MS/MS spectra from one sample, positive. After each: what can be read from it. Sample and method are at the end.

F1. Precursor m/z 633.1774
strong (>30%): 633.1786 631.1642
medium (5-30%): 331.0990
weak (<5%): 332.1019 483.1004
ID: Tentative composition C28H34NaO15+. RT = 7.4 min

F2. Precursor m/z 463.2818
strong (>30%): 337.2731 [C21H37O3+]
medium (5-30%): 338.2767 127.0142 [C2H8O4P+] 98.9847 [H4O4P+] 155.0088 [C3H8O5P+] 183.0394 [C5H12O5P+]
weak (<5%): 201.0507 [C5H14O6P+] 95.0841 [C7H11+] 123.1155 [C9H15+] 81.0702 [C6H9+] 149.1285 105.0681 133.0987 263.2379 109.1001 107.0838 339.2820 147.1165 97.0994 151.1447 121.1010 93.0698
ID: Tentatively CCCCCC=CCC=CCCCCCCCC(=O)OCC(O)COP(=O)(O)OCC or a related isomer (C23H43O7P, [M+H]+). Class: Glycerophospholipids. RT = 7.4 min.
Candidates for C23H43O7P [M+H]+, with the chance of each: CCCCCC=CCC=CCCCCCCCC(=O)OCC(O)COP(=O)(O)OCC 41%; CCCCCC=CCC=CCCCCCCCC(=O)OC(CO)COP(=O)(O)OCC (in silico) 5%; something else 54%

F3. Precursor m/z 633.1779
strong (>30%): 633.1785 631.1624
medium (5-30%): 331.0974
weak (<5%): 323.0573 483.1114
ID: Likely formula C28H34O15 ([M+Na]+, ion C28H34NaO15+). RT = 7.9 min

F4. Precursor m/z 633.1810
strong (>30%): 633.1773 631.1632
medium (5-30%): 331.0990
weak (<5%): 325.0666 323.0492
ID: Tentative composition C28H34NaO15+. RT = 8.4 min

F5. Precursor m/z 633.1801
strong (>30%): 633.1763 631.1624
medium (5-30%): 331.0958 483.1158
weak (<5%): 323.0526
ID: Tentative composition C28H34NaO15+. RT = 9.0 min

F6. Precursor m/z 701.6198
strong (>30%): 384.3258 [C26H42NO+] 401.3516 [C26H45N2O+]
medium (5-30%): 385.3280 665.5975 [C44H77N2O2+ (loss of 2 H2O)] 402.3555 666.6011 355.2993 [C25H39O+] 131.0851 [C10H11+]
weak (<5%): 386.3315 667.6042 356.3008 201.1629 117.0686 403.3592 367.2986 145.1013 300.2319 286.2148 271.2044 173.1314 105.0695 603.5386
ID: Tentative composition C44H81N2O4+. Class: Fatty Acyls. RT = 9.6 min.
Candidates for C44H80N2O4 [M+H]+, with the chance of each: CCCCCCC(O)CCCCCCCCCCC(=O)NCc1cccc(CNC(=O)CCCCCCCCCCC(O)CCCCCC)c1 28%; CCCCCCC(O)CCCCCCCCCCC(=O)NCc1ccc(CNC(=O)CCCCCCCCCCC(O)CCCCCC)cc1 17%; CCCCCCCC(O)CCCCCCCCCC(=O)NCc1cccc(CNC(=O)CCCCCCCCCC(O)CCCCCCC)c1 3%; something else 52%

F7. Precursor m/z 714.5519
strong (>30%): 262.2516 [C18H32N+]
medium (5-30%): 263.2549 516.4771 [C34H62NO2+] 534.4880 [C34H64NO3+] 280.2624 [C18H34NO+] 575.5033 [C37H67O4+] 250.2517 [C17H32N+] 517.4805 535.4908 696.5417 [C40H74NO8+ (loss of H2O)]
weak (<5%): 504.4770 [C33H62NO2+] 518.4912 [C34H64NO2+] 272.2574 [C16H34NO2+] 576.5073 233.2251 [C17H29+] 245.2256 281.2662 697.5458 251.2542 264.2603 505.4810 519.4965
ID: A weak lead: HexCer 34:2;O3, C40H75NO9, [M+H]+. RT = 9.9 min

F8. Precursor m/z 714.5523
strong (>30%): 262.2517 [C18H32N+]
medium (5-30%): 516.4763 [C34H62NO2+] 263.2546 534.4877 [C34H64NO3+] 280.2624 [C18H34NO+] 575.5030 [C37H67O4+] 250.2518 [C17H32N+] 517.4811 696.5407 [C40H74NO8+ (loss of H2O)] 272.2573 [C16H34NO2+] 518.4904 [C34H64NO2+] 504.4774 [C33H62NO2+] 535.4918
weak (<5%): 245.2250 [C18H29+] 233.2250 [C17H29+] 576.5075 697.5435 281.2650 505.4796 251.2547 264.2609 519.4954
ID: A weak lead: HexCer 34:2;O3, C40H75NO9, [M+H]+. RT = 10.0 min

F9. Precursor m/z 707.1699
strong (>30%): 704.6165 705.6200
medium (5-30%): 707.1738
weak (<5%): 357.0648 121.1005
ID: Reads as siloxane background ion. This scan alone may not settle the call. RT = 10.0 min

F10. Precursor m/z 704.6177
strong (>30%): 704.6171 [C44H82NO5+ (precursor)]
weak (<5%): 603.5301 [C39H71O4+] 384.3191 604.5376 [C42H70NO+]
ID: Tentative composition C44H82NO5+. RT = 10.1 min.
Candidates for C44H82NO5 [M]+, with the chance of each: CCCCCCCCC=CCCCCCCCC(=O)OCC(C[N+]1(C)CCOCC1)OC(=O)CCCCCCCC=CCCCCCCCC 22%; something else 78%

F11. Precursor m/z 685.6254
strong (>30%): 386.3402 [C26H44NO+] 384.3267 [C26H42NO+] 387.3450
medium (5-30%): 403.3672 [C26H47N2O+] 401.3498 [C26H45N2O+] 667.6137 [C44H79N2O2+ (loss of H2O)] 385.3328 402.3528 105.0700 [C8H9+] 355.2993 [C25H39O+] 404.3677 668.6223
weak (<5%): 513.2565 683.4350 356.3084
ID: Tentative composition C44H81N2O3+. RT = 11.1 min.
Candidates for C44H80N2O3 [M+H]+, with the chance of each: CCCCCCCCCCCCCCCCCC(=O)NCc1cccc(CNC(=O)CCCCCCCCCCC(O)CCCCCC)c1 26%; something else 74%

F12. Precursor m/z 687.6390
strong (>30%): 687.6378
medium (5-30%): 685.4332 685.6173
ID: The ion is C42H84N2NaO3+. Another ion of the same compound would help confirm this. RT = 11.3 min

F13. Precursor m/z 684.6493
strong (>30%): 282.2780 [C18H36NO+] 666.6398 [C42H84NO4+ (loss of H2O)] 667.6461 300.2888 [C18H38NO2+] 264.2680 [C18H34N+]
medium (5-30%): 265.2526 [C18H33O+] 283.2816 648.6345 649.6313 684.6558 318.2915 384.3851 [C24H50NO2+] 301.2924 270.2805 252.2679 [C17H34N+] 630.6238 266.2515
weak (<5%): 456.3987 [C27H54NO4+] 121.1009 60.0485 668.6475
ID: A weak lead: Cer 42:0;O4, C42H85NO5, [M+H]+. RT = 11.5 min

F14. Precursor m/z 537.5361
strong (>30%): 282.2785 [C18H36NO+]
medium (5-30%): 299.3045 [C18H39N2O+] 283.2810 281.2946 [C18H37N2+]
weak (<5%): 537.5344 [C34H69N2O2+ (precursor)] 300.3065 284.2830 254.2475 336.8066
ID: Tentatively N-[2-(hexadecanoylamino)ethyl]hexadecanamide, CCCCCCCCCCCCCCCC(=O)NCCNC(=O)CCCCCCCCCCCCCCC or a related isomer (C34H68N2O2, [M+H]+). Class: Fatty Acyls. RT = 12.0 min.
Candidates for C34H68N2O2 [M+H]+, with the chance of each: N-[2-(hexadecanoylamino)ethyl]hexadecanamide, CCCCCCCCCCCCCCCC(=O)NCCNC(=O)CCCCCCCCCCCCCCC 68%; something else 32%

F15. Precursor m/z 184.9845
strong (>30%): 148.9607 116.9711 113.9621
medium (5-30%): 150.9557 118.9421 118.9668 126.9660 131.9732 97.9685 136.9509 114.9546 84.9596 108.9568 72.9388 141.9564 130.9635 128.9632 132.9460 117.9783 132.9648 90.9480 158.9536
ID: Reads as inorganic or metal-containing ion. RT = 13.3 min

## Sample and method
Source given for the study: food metagenome
Acquired on: maXis
Method: dilution 1x
Material: meyer lemon peel only; Organic, USA; washed; (Jimbos)
Data set: GFOP - subsets - Qemistree
